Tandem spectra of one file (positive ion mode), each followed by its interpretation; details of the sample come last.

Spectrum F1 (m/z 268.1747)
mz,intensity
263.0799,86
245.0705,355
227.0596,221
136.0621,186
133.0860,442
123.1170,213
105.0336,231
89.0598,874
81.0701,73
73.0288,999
Best ion formula, uncertain: C11H26NO6+. This scan alone may not settle the call. Elutes at 2.3 min.
Candidates for C11H22O6 [M+NH4]+, with the chance of each: 0.06 CCOCCOCCOCCOCCOC=O (in silico); 0.05 3-[2-[2-[2-(2-hydroxyethoxy)ethoxy]ethoxy]ethoxy]propanal, O=CCCOCCOCCOCCOCCO; 0.89 not listed
Fragment ions: 73.0288 C3H5O2+; 81.0701 C6H9+; 89.0598 C4H9O2+; 105.0336 C7H5O+; 123.1170 C9H15+; 133.0860 C6H13O3+

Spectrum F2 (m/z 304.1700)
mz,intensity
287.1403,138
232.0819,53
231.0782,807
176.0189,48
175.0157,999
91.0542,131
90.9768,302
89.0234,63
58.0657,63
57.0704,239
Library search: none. Formula: undetermined. Fragments with one fitting formula: 91.0542 C7H7+, 89.0234 C3H5O3+, 58.0657 C3H8N+, 57.0704 C4H9+. Elutes at 3.1 min.

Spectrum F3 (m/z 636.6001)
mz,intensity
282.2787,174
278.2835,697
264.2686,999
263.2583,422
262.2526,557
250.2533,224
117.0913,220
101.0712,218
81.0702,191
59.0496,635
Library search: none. Formula: undetermined. Fragments with one fitting formula: 117.0913 C6H13O2+, 101.0712 C4H9N2O+, 81.0702 C6H9+, 59.0496 C3H7O+. Elutes at 5.4 min.

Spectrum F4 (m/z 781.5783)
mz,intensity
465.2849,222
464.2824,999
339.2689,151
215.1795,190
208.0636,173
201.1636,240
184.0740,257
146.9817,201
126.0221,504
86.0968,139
Ion C44H81N2O7S+, likely [M+NH4]+ of C44H77NO7S; structure open. Elutes at 5.2 min.
Candidates for C44H77NO7S [M+NH4]+, with the chance of each: 0.45 CCCCCCCCC=CCCCCCCCC(=O)OC1CCC2(C)C(CCC3C2CC(O)C2(C)C(C(C)CCC(=O)NCCS(=O)(=O)O)CCC32)C1; 0.06 CCCCCCCCC=CCCCCCCCC(=O)OC1CCC2(C)C(C1)CC(O)C1C2CCC2(C)C(C(C)CCC(=O)NCCS(=O)(=O)O)CCC12 (in silico); 0.49 not listed
Fragment ions: 86.0968 C5H12N+; 126.0221 C2H8NO3S+; 184.0740 C9H12O4+•; 201.1636 C15H21+; 208.0636 C7H14NO4S+; 215.1795 C16H23+; 339.2689 C24H35O+; 464.2824 C26H42NO4S+

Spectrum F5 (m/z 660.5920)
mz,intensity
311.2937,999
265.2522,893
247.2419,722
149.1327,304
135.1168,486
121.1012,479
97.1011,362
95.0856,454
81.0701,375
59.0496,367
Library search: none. Ranked ion formulas (unconfirmed): C42H78NO4+ (score 0.75, explains 96%). Top candidate: [M+NH4]+ of C42H74O4. Under C42H78NO4+: fragment formulas: 311.2937 C20H39O2+, 265.2522 C18H33O+, 247.2419 C18H31+, 149.1327 C11H17+, 135.1168 C10H15+, 121.1012 C9H13+, 97.1011 C7H13+, 95.0856 C7H11+, 81.0701 C6H9+, 59.0496 C3H7O+. Elutes at 6.0 min.

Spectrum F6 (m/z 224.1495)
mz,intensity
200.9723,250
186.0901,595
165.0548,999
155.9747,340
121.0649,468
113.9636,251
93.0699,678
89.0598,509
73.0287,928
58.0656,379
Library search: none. Formula: undetermined. Fragments with one fitting formula: 89.0598 C4H9O2+, 58.0656 C3H8N+. Possible markers: 89.0598 (polyethylene glycol unit). Elutes at 1.1 min.

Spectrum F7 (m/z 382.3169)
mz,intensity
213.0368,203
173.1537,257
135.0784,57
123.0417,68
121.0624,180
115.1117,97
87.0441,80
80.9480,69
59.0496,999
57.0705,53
Ion C19H44NO6+, likely [M+NH4]+ of C19H40O6; structure open. Class: Organooxygen compounds. This scan alone may not settle the call. Elutes at 3.8 min.
Candidates for C19H40O6 [M+NH4]+, with the chance of each: 0.19 5,8,11,14-tetramethyl-4,7,10,13,16-pentaoxaicosan-2-ol, CCCCOCC(C)OCC(C)OCC(C)OCC(C)OCC(C)O; 0.09 CCCCOC(C)COC(C)COC(C)COC(C)COC(C)CO; 0.05 CC(C)COC(C)COC(C)COC(C)COC(C)COC(C)CO; 0.67 not listed
Fragment ions: 57.0705 C4H9+; 59.0496 C3H7O+; 87.0441 C4H7O2+; 115.1117 C7H15O+; 173.1537 C10H21O2+

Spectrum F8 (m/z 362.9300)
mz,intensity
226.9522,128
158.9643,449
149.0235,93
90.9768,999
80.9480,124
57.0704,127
Probably not a sample metabolite as such: salt cluster ion, C2H9O10SNa6+. Elutes at 4.9 min.

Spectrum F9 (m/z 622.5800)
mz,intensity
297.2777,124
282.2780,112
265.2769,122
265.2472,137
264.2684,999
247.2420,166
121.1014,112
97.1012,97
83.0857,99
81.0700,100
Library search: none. Ranked ion formulas (unconfirmed): C39H76NO4+ (score 0.46, explains 94%). Fragments with one fitting formula: 121.1014 C9H13+, 97.1012 C7H13+, 83.0857 C6H11+, 81.0700 C6H9+. Elutes at 6.3 min.

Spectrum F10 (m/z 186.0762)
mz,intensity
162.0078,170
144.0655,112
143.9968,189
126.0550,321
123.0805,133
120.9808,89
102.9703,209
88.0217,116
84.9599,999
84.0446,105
Ion formula C8H12NO4+; adduct and structure open. This ion alone may not settle the call. Some main peaks are unassigned, so the spectrum may be mixed. Elutes at 2.5 min.

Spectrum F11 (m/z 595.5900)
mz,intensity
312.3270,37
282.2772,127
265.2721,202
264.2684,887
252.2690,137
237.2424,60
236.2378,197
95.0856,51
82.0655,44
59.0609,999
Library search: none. Ranked ion formulas (unconfirmed): C41H75N2+ (score 0.09, explains 60%). Fragments with one fitting formula: 95.0856 C7H11+, 59.0609 C2H7N2+. Elutes at 5.5 min.

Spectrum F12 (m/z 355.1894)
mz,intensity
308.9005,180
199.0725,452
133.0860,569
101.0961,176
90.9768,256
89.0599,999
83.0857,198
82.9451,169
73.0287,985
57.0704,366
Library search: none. Formula: undetermined. Fragments with one fitting formula: 89.0599 C4H9O2+, 83.0857 C6H11+, 73.0287 C3H5O2+, 57.0704 C4H9+. Possible markers: 89.0599 (polyethylene glycol unit). Elutes at 4.2 min.

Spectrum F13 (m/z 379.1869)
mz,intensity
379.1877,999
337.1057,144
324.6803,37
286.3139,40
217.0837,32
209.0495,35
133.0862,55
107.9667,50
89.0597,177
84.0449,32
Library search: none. Formula: undetermined. Fragments with one fitting formula: 133.0862 C6H13O3+, 89.0597 C4H9O2+, 84.0449 C4H6NO+. Possible markers: 133.0862 (polyethylene glycol unit), 89.0597 (polyethylene glycol unit), 84.0449 (glutamate or glutamine fragment). Elutes at 4.0 min.

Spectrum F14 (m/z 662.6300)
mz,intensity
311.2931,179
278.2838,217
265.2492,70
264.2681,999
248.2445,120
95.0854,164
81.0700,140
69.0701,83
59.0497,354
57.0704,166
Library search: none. Formula: undetermined. Fragments with one fitting formula: 95.0854 C7H11+, 81.0700 C6H9+, 69.0701 C5H9+, 59.0497 C3H7O+, 57.0704 C4H9+. Elutes at 6.0 min.

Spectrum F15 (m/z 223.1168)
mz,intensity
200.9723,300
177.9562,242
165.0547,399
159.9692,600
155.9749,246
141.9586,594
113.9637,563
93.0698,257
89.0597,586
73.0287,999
[M+H]+ of C9H18O6; a weak lead is 2-[2-[2-(2-hydroxyethoxy)ethoxy]ethoxy]ethyl formate, O=COCCOCCOCCOCCO or something close to it. Some main peaks are unassigned, so the spectrum may be mixed. Elutes at 3.7 min.

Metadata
Acquired on: Q Exactive
Sample metadata: run type: blank; method: C18 reverse phase, positive ESI, Q Exactive
